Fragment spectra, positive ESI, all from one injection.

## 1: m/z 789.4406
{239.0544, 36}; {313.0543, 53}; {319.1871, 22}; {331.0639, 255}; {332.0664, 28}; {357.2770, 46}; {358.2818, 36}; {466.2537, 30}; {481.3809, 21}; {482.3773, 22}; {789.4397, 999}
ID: [M+Na]+ of C41H66O13; probably Soyasaponin IV, CC1(C)CC(O)C2(C)CCC3(C)C(=CCC4C5(C)CCC(OC6OC(C(=O)O)C(O)C(O)C6OC6OCC(O)C(O)C6O)C(C)(CO)C5CCC43C)C2C1 or a near isomer. Retention 5.6 min.
Possible structures for C41H66O13 [M+Na]+ (probability): Soyasaponin IV, CC1(C)CC(O)C2(C)CCC3(C)C(=CCC4C5(C)CCC(OC6OC(C(=O)O)C(O)C(O)C6OC6OCC(O)C(O)C6O)C(C)(CO)C5CCC43C)C2C1: 0.22; none of these: 0.78
Annotated peaks: m/z 789.4397 C41H66NaO13+ (precursor); m/z 466.2537 C23H39NaO8+•; m/z 357.2770 C22H38NaO2+; m/z 331.0639 C11H16NaO10+; m/z 313.0543 C11H14NaO9+; m/z 239.0544 C11H11O6+

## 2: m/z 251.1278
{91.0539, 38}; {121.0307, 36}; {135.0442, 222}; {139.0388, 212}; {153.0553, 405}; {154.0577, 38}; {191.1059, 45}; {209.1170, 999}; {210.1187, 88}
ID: Likely formula C14H18O4 ([M+H]+, ion C14H19O4+). Retention 5.6 min.
Annotated peaks: m/z 209.1170 C12H17O3+ loss of C2H2O; m/z 191.1059 C12H15O2+ loss of C2H4O2; m/z 153.0553 C8H9O3+ loss of C6H10O; m/z 139.0388 C7H7O3+; m/z 135.0442 C8H7O2+

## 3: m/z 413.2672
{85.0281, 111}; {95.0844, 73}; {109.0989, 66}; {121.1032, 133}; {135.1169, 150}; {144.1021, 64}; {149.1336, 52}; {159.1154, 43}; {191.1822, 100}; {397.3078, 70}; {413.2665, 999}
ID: Ion formula probably C24H38NaO4+. A better scan would help confirm this. Retention 5.8 min.

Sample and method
Organism: Acinonyx jubatus
MS platform: maXis
Sample: health: healthy; material: feces; treatment: pre-transition diet
Dataset: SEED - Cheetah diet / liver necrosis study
